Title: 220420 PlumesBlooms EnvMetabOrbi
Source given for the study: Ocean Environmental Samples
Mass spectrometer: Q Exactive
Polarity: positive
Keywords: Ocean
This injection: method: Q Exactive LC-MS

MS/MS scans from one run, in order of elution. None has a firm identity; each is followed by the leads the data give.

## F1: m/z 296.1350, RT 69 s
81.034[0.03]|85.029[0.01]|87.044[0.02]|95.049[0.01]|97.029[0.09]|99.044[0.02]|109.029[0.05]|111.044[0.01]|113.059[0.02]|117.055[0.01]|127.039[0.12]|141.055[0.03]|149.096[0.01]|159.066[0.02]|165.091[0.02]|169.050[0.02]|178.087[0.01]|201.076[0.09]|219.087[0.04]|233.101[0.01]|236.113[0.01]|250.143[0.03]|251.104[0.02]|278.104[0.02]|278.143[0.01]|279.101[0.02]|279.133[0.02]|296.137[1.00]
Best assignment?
Precursor loses C2H4O2 to 236.113. Small ions: 159.066 C7H11O4+, 117.055 C5H9O3+, 113.059 C6H9O2+, 99.044 C5H7O2+, 95.049 C6H7O+, 87.044 C4H7O2+, 85.029 C4H5O2+, 81.034 C5H5O+.

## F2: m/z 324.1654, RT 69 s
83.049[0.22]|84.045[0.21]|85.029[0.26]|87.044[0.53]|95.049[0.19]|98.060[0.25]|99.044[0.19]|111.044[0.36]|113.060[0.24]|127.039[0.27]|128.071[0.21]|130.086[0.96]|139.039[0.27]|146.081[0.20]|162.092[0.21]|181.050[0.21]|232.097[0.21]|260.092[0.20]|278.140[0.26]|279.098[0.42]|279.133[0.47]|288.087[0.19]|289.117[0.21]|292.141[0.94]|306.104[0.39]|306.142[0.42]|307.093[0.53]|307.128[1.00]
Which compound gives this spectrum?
Best ion formula, uncertain: C13H26NO8+.

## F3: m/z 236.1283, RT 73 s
88.076[0.01] "C4H10NO+ (loss of C9H8O2)"|95.049[0.01] "C6H7O+ (loss of C7H11NO2)"|97.028[0.02] "C5H5O2+ (loss of C8H13NO)"|99.044[0.02] "C5H7O2+ (loss of C8H11NO)"|110.060[0.01] "C6H8NO+ (loss of C7H10O2)"|111.044[0.02] "C6H7O2+ (loss of C7H11NO)"|113.060[0.01] "C6H9O2+ (loss of C7H9NO)"|126.055[0.02] "C6H8NO2+ (loss of C7H10O)"|141.055[0.03] "C7H9O3+ (loss of C6H9N)"|146.081[0.02] "C6H12NO3+ (loss of C7H6)"|155.070[0.01] "C8H11O3+ (loss of C5H7N)"|158.081[0.01] "C7H12NO3+ (loss of C6H6)"|162.092[0.02] "C10H12NO+ (loss of C3H6O2)"|168.066[0.01] "C8H10NO3+ (loss of C5H8)"|172.075[0.01] "C11H10NO+ (loss of C2H8O2)"|176.107[0.02] "C11H14NO+ (loss of C2H4O2)"|178.087[0.01] "C10H12NO2+ (loss of C3H6O)"|190.086[0.02] "C11H12NO2+ (loss of C2H6O)"|190.122[0.02] "C12H16NO+ (loss of CH2O2)"|192.102[0.02] "C11H14NO2+ (loss of C2H4O)"|200.108[0.01] "C13H14NO+ (loss of 2 H2O)"|201.076[0.02]|204.086[0.01]|218.081[0.05]|218.118[0.07] "C13H16NO2+ (loss of H2O)"|218.137[0.01]|218.154[0.01]|236.128[1.00] "C13H18NO3+ (precursor)"
Identity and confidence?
Likely formula C13H17NO3 ([M+H]+, ion C13H18NO3+).

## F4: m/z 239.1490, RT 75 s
89.060[1.00] "C4H9O2+ (piece *CCOCCO)"|111.044[0.05] "C6H7O2+ (loss of C4H16O4)"|133.086[0.46] "C6H13O3+ (piece *CCOCCOCCO)"|139.039[0.06]|203.082[0.04]|221.094[0.17]|221.130[0.08]
Which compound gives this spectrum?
[M+H]+ of C10H22O6, probably pentaethylene glycol, OCCOCCOCCOCCOCCO. Likely class: Organooxygen compounds.
Candidates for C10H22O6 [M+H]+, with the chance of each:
  pentaethylene glycol, OCCOCCOCCOCCOCCO (0.76)
  not listed (0.24)

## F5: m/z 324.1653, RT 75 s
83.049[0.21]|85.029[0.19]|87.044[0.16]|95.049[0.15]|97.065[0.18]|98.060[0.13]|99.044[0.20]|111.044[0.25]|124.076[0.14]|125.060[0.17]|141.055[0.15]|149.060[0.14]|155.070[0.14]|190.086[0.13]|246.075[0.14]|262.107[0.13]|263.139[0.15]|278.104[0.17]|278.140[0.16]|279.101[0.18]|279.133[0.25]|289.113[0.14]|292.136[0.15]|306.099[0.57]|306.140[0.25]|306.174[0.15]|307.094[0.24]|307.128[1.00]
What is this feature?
The ion is C13H26NO8+. This scan alone may not settle the call.

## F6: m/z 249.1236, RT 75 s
86.060[0.01] "C4H8NO+ (loss of C9H9NO2)"|97.065[0.03] "C6H9O+ (loss of C7H8N2O2)"|111.044[0.02] "C6H7O2+ (loss of C7H10N2O)"|125.060[0.02] "C7H9O2+ (loss of C6H8N2O)"|127.076[0.03] "C7H11O2+ (loss of C6H6N2O)"|143.071[0.01] "C7H11O3+ (loss of C6H6N2)"|144.065[0.01] "C6H10NO3+ (loss of C7H7N)"|158.081[0.01] "C7H12NO3+ (loss of C6H5N)"|158.096[0.02] "C11H12N+ (loss of C2H5NO3)"|161.096[0.01] "C11H13O+ (loss of C2H4N2O2)"|172.098[0.02]|186.076[0.01]|187.123[0.04] "C12H15N2+ (loss of CH2O3)"|191.046[0.01] "C9H7N2O3+ (loss of C4H10)"|202.086[0.01] "C12H12NO2+ (loss of CH5NO)"|203.120[0.03]|204.087[0.02]|204.103[0.01]|204.122[0.03]|205.134[0.02] "C12H17N2O+ (loss of CO2)"|221.093[0.01] "C11H13N2O3+ (loss of C2H4)"|221.128[0.01] "C12H17N2O2+ (loss of CO)"|231.078[0.03]|231.114[0.15] "C13H15N2O2+ (loss of H2O)"|231.150[0.03]|232.096[0.01]|232.133[0.02]|249.124[1.00] "C13H17N2O3+ (precursor)"
Best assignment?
Best ion formula, uncertain: C13H17N2O3+.

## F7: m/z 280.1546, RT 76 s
83.049[0.02] "C5H7O+ (loss of C10H15NO3)"|101.060[0.01] "C5H9O2+ (loss of C10H13NO2)"|111.044[0.02] "C6H7O2+ (loss of C9H15NO2)"|113.060[0.01] "C6H9O2+ (loss of C9H13NO2)"|150.027[0.02]|152.070[0.01] "C8H10NO2+ (loss of C7H12O2)"|163.087[0.02]|164.071[0.02] "C9H10NO2+ (loss of C6H12O2)"|180.102[0.01] "C10H14NO2+ (loss of C5H8O2)"|188.071[0.01]|194.119[0.01]|202.087[0.01]|206.118[0.01] "C12H16NO2+ (loss of C3H6O2)"|216.102[0.01] "C13H14NO2+ (loss of C2H8O2)"|220.098[0.01] "C12H14NO3+ (loss of C3H8O)"|220.133[0.02] "C13H18NO2+ (loss of C2H4O2)"|227.092[0.01]|234.113[0.02] "C13H16NO3+ (loss of C2H6O)"|234.150[0.01] "C14H20NO2+ (loss of CH2O2)"|235.109[0.01]|244.096[0.01]|245.101[0.01]|248.092[0.03]|262.071[0.01]|262.105[0.04]|262.146[0.02]|263.102[0.02]|280.155[1.00] "C15H22NO4+ (precursor)"
Identity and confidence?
Best ion formula, uncertain: C15H22NO4+.

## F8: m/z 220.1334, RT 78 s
82.066[0.02] "C5H8N+ (loss of C8H10O2)"|83.049[0.04] "C5H7O+ (loss of C8H11NO)"|84.045[0.06] "C4H6NO+ (loss of C9H12O)"|88.076[0.02] "C4H10NO+ (loss of C9H8O)"|97.029[0.02] "C5H5O2+ (loss of C8H13N)"|98.061[0.02] "C5H8NO+ (loss of C8H10O)"|100.076[0.02] "C5H10NO+ (loss of C8H8O)"|110.060[0.05] "C6H8NO+ (loss of C7H10O)"|111.044[0.09] "C6H7O2+ (loss of C7H11N)"|112.076[0.02] "C6H10NO+ (loss of C7H8O)"|116.071[0.02] "C5H10NO2+ (loss of C8H8)"|125.060[0.01] "C7H9O2+ (loss of C6H9N)"|126.055[0.11] "C6H8NO2+ (loss of C7H10)"|128.071[0.19] "C6H10NO2+ (loss of C7H8)"|129.055[0.02]|132.102[0.03] "C6H14NO2+ (loss of C7H4)"|142.087[0.03] "C7H12NO2+ (loss of C6H6)"|146.081[0.03]|152.071[0.03] "C8H10NO2+ (loss of C5H8)"|170.081[0.20]|174.128[0.02] "C12H16N+ (loss of CH2O2)"|175.087[0.02]|185.080[0.02]|188.092[0.09]|202.106[0.02]|202.123[0.04] "C13H16NO+ (loss of H2O)"|205.159[0.05]|220.133[1.00] "C13H18NO2+ (precursor)"
Identity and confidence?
Likely formula C13H17NO2 ([M+H]+, ion C13H18NO2+).

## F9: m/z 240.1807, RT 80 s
81.034[0.06] "C5H5O+ (loss of C5H21NO4)"|85.029[0.05] "C4H5O2+ (loss of C6H21NO3)"|87.044[0.12] "C4H7O2+ (loss of C6H19NO3)"|89.060[0.50] "C4H9O2+ (loss of C6H17NO3)"|90.063[0.05]|97.028[0.05] "C5H5O2+ (loss of C5H21NO3)"|99.044[0.20] "C5H7O2+ (loss of C5H19NO3)"|101.060[0.05] "C5H9O2+ (loss of C5H17NO3)"|109.029[0.05]|111.044[0.05] "C6H7O2+ (loss of C4H19NO3)"|113.060[0.06] "C6H9O2+ (loss of C4H17NO3)"|127.039[0.15]|133.086[0.32]|141.055[0.08]|151.097[0.05] "C6H15O4+ (loss of C4H11NO)"|159.065[0.14]|173.081[0.13]|177.113[0.06] "C8H17O4+ (loss of C2H9NO)"|180.138[0.05]|191.091[0.04]|194.080[0.04]|195.123[1.00] "C8H19O5+ (loss of C2H7N)"|222.075[0.12]|222.110[0.07]|222.149[0.10]|223.111[0.05]
Which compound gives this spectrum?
Likely formula C10H22O5 ([M+NH4]+, ion C10H26NO5+).
Candidates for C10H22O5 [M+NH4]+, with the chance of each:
  3,6,9,12-Tetraoxatetradecan-1-ol, CCOCCOCCOCCOCCO (0.43)
  not listed (0.57)

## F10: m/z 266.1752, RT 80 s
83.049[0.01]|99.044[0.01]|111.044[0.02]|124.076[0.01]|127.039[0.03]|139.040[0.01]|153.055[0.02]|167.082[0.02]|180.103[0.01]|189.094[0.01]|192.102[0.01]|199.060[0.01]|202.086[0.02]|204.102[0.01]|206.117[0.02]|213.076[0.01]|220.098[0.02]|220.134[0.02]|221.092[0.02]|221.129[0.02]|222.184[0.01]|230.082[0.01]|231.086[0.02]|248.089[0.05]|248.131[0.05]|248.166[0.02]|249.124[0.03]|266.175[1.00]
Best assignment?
Best ion formula, uncertain: C15H24NO3+.

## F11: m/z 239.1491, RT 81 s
89.060[1.00] "C4H9O2+ (piece *CCOCCO)"|111.044[0.05] "C6H7O2+ (loss of C4H16O4)"|129.055[0.05] "C6H9O3+ (loss of C4H14O3)"|133.086[0.44] "C6H13O3+ (piece *CCOCCOCCO)"|139.039[0.05]|179.082[0.04]|221.093[0.12]|221.129[0.07]
What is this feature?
[M+H]+ of C10H22O6, probably pentaethylene glycol, OCCOCCOCCOCCOCCO.
Candidates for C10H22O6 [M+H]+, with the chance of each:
  pentaethylene glycol, OCCOCCOCCOCCOCCO (0.77)
  not listed (0.23)

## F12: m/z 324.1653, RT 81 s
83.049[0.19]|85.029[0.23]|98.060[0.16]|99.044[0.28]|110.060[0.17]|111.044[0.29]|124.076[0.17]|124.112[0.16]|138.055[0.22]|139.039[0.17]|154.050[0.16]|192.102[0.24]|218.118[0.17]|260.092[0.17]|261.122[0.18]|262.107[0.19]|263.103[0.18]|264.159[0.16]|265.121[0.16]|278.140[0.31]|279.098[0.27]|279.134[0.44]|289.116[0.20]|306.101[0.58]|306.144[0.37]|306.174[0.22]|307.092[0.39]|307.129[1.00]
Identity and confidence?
The ion is C13H26NO8+. This scan alone may not settle the call.

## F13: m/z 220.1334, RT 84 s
83.049[0.02] "C5H7O+ (loss of C8H11NO)"|84.045[0.04] "C4H6NO+ (loss of C9H12O)"|86.060[0.01] "C4H8NO+ (loss of C9H10O)"|90.055[0.01] "C3H8NO2+ (loss of C10H10)"|97.029[0.02] "C5H5O2+ (loss of C8H13N)"|98.060[0.01] "C5H8NO+ (loss of C8H10O)"|99.044[0.01] "C5H7O2+ (loss of C8H11N)"|110.060[0.03] "C6H8NO+ (loss of C7H10O)"|111.044[0.08] "C6H7O2+ (loss of C7H11N)"|112.076[0.02] "C6H10NO+ (loss of C7H8O)"|113.060[0.02] "C6H9O2+ (loss of C7H9N)"|124.076[0.01] "C7H10NO+ (loss of C6H8O)"|126.055[0.07] "C6H8NO2+ (loss of C7H10)"|128.071[0.12] "C6H10NO2+ (loss of C7H8)"|138.055[0.01] "C7H8NO2+ (loss of C6H10)"|142.087[0.02] "C7H12NO2+ (loss of C6H6)"|146.081[0.01]|152.071[0.03] "C8H10NO2+ (loss of C5H8)"|156.066[0.01]|170.081[0.14]|174.128[0.03] "C12H16N+ (loss of CH2O2)"|185.081[0.01]|188.092[0.05]|202.086[0.01]|202.106[0.01]|202.123[0.04] "C13H16NO+ (loss of H2O)"|205.159[0.04]|220.133[1.00] "C13H18NO2+ (precursor)"
Best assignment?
Likely formula C13H17NO2 ([M+H]+, ion C13H18NO2+).

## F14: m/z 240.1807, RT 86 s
81.034[0.05] "C5H5O+ (loss of C5H21NO4)"|87.044[0.04] "C4H7O2+ (loss of C6H19NO3)"|89.060[0.50] "C4H9O2+ (loss of C6H17NO3)"|97.029[0.04] "C5H5O2+ (loss of C5H21NO3)"|99.044[0.21] "C5H7O2+ (loss of C5H19NO3)"|111.044[0.04] "C6H7O2+ (loss of C4H19NO3)"|113.060[0.06] "C6H9O2+ (loss of C4H17NO3)"|127.039[0.16]|133.086[0.28]|141.055[0.06]|151.097[0.06] "C6H15O4+ (loss of C4H11NO)"|159.065[0.12]|173.081[0.10]|177.113[0.06] "C8H17O4+ (loss of C2H9NO)"|194.081[0.04]|195.123[1.00] "C8H19O5+ (loss of C2H7N)"|222.076[0.11]|222.111[0.08]|222.148[0.09]|223.109[0.05]
Which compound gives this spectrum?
Likely formula C10H22O5 ([M+NH4]+, ion C10H26NO5+).
Candidates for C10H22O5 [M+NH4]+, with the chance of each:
  3,6,9,12-Tetraoxatetradecan-1-ol, CCOCCOCCOCCOCCO (0.43)
  not listed (0.57)

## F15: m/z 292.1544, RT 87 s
89.060[0.01]|98.060[0.02] "C5H8NO+ (loss of C11H14O3)"|99.044[0.01] "C5H7O2+ (loss of C11H15NO2)"|100.076[0.02] "C5H10NO+ (loss of C11H12O3)"|109.065[0.01] "C7H9O+ (loss of C9H13NO3)"|111.044[0.02] "C6H7O2+ (loss of C10H15NO2)"|137.060[0.02] "C8H9O2+ (loss of C8H13NO2)"|139.075[0.08] "C8H11O2+ (loss of C8H11NO2)"|151.076[0.01] "C9H11O2+ (loss of C7H11NO2)"|193.086[0.02] "C11H13O3+ (loss of C5H9NO)"|195.123[0.03]|211.060[0.02]|221.082[0.01] "C12H13O4+ (loss of C4H9N)"|229.071[0.01]|239.055[0.02]|239.091[0.03]|246.055[0.02]|246.112[0.01] "C14H16NO3+ (loss of C2H6O)"|246.149[0.01] "C15H20NO2+ (loss of CH2O2)"|247.057[0.06]|247.099[0.02]|257.066[0.02]|257.102[0.03]|260.150[0.07]|274.110[0.03]|274.148[0.04]|275.107[0.02]|292.155[1.00] "C16H22NO4+ (precursor)"
Identity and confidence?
Best ion formula, uncertain: C16H22NO4+.

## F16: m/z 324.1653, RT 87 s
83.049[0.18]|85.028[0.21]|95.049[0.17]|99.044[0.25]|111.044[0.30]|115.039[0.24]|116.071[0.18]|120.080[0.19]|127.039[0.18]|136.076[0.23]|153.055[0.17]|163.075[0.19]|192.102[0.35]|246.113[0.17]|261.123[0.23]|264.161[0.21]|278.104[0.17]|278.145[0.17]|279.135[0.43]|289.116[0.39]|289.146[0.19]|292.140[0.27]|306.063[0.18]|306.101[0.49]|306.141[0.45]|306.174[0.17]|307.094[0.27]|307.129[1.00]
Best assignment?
Best ion formula, uncertain: C13H26NO8+. This spectrum alone may not be enough to confirm it.

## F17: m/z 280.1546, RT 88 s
83.050[0.01] "C5H7O+ (loss of C10H15NO3)"|111.044[0.02] "C6H7O2+ (loss of C9H15NO2)"|120.081[0.01] "C8H10N+ (loss of C7H12O4)"|125.060[0.02] "C7H9O2+ (loss of C8H13NO2)"|134.097[0.01] "C9H12N+ (loss of C6H10O4)"|149.024[0.02] "C8H5O3+ (loss of C7H17NO)"|150.027[0.02]|153.055[0.01] "C8H9O3+ (loss of C7H13NO)"|159.058[0.02]|163.087[0.02]|164.071[0.02] "C9H10NO2+ (loss of C6H12O2)"|171.065[0.01] "C8H11O4+ (loss of C7H11N)"|192.102[0.01] "C11H14NO2+ (loss of C4H8O2)"|194.118[0.01] "C11H16NO2+ (loss of C4H6O2)"|202.086[0.01] "C12H12NO2+ (loss of C3H10O2)"|216.139[0.01] "C14H18NO+ (loss of CH2O2 + H2O)"|220.097[0.01] "C12H14NO3+ (loss of C3H8O)"|220.133[0.02] "C13H18NO2+ (loss of C2H4O2)"|234.112[0.01] "C13H16NO3+ (loss of C2H6O)"|234.150[0.02]|235.108[0.02]|244.097[0.01]|245.102[0.01]|248.091[0.03]|262.104[0.04]|262.144[0.03] "C15H20NO3+ (loss of H2O)"|263.098[0.04]|280.155[1.00] "C15H22NO4+ (precursor)"
Best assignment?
Best ion formula, uncertain: C15H22NO4+.

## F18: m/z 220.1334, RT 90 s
82.065[0.01] "C5H8N+ (loss of C8H10O2)"|83.049[0.02] "C5H7O+ (loss of C8H11NO)"|84.045[0.02] "C4H6NO+ (loss of C9H12O)"|86.060[0.01] "C4H8NO+ (loss of C9H10O)"|90.055[0.01] "C3H8NO2+ (loss of C10H10)"|96.044[0.01] "C5H6NO+ (loss of C8H12O)"|98.060[0.01] "C5H8NO+ (loss of C8H10O)"|99.044[0.01] "C5H7O2+ (loss of C8H11N)"|110.060[0.02] "C6H8NO+ (loss of C7H10O)"|111.044[0.06] "C6H7O2+ (loss of C7H11N)"|113.060[0.01] "C6H9O2+ (loss of C7H9N)"|114.055[0.01] "C5H8NO2+ (loss of C8H10)"|118.086[0.01] "C5H12NO2+ (loss of C8H6)"|126.055[0.04] "C6H8NO2+ (loss of C7H10)"|128.071[0.08] "C6H10NO2+ (loss of C7H8)"|132.081[0.01] "C9H10N+ (loss of C4H8O2)"|133.089[0.01]|142.086[0.01] "C7H12NO2+ (loss of C6H6)"|152.071[0.02] "C8H10NO2+ (loss of C5H8)"|156.066[0.01]|170.081[0.12]|174.127[0.03] "C12H16N+ (loss of CH2O2)"|175.087[0.01]|176.071[0.01] "C10H10NO2+ (loss of C3H8)"|188.092[0.03]|202.123[0.04] "C13H16NO+ (loss of H2O)"|205.159[0.02]|220.133[1.00] "C13H18NO2+ (precursor)"
Identity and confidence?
Likely formula C13H17NO2 ([M+H]+, ion C13H18NO2+).

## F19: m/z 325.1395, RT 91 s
110.060[0.04] "C6H8NO+"|140.071[0.05] "C7H10NO2+ (loss of C8H11NO4)"|145.102[0.03] "C11H13+ (loss of C4H8N2O6)"|153.055[0.03] "C8H9O3+ (loss of C7H12N2O3)"|168.066[0.04] "C8H10NO3+ (loss of C7H11NO3)"|209.118[0.06] "C12H17O3+ (loss of C3H4N2O3)"|220.097[0.03] "C12H14NO3+ (loss of C3H7NO3)"|233.093[0.03]|237.114[0.05]|247.109[0.04]|251.139[0.05] "C13H19N2O3+ (loss of C2H2O3)"|261.123[0.05] "C14H17N2O3+ (loss of CH2O2 + H2O)"|262.107[0.07] "C14H16NO4+ (loss of CH5NO2)"|263.103[0.05] "C13H15N2O4+ (loss of C2H6O2)"|263.139[0.05] "C14H19N2O3+ (loss of CH2O3)"|265.117[0.03] "C13H17N2O4+ (loss of C2H4O2)"|279.098[0.07] "C13H15N2O5+ (loss of C2H6O)"|279.134[0.08] "C14H19N2O4+ (loss of CH2O2)"|280.125[0.06]|289.082[0.06]|289.118[0.14] "C15H17N2O4+ (loss of 2 H2O)"|290.104[0.04]|307.092[0.17]|307.129[0.32] "C15H19N2O5+ (loss of H2O)"|307.168[0.05]|308.117[0.14]|310.153[0.05]|325.141[1.00] "C15H21N2O6+ (precursor)"
Annotation?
Likely formula C15H20N2O6 ([M+H]+, ion C15H21N2O6+).
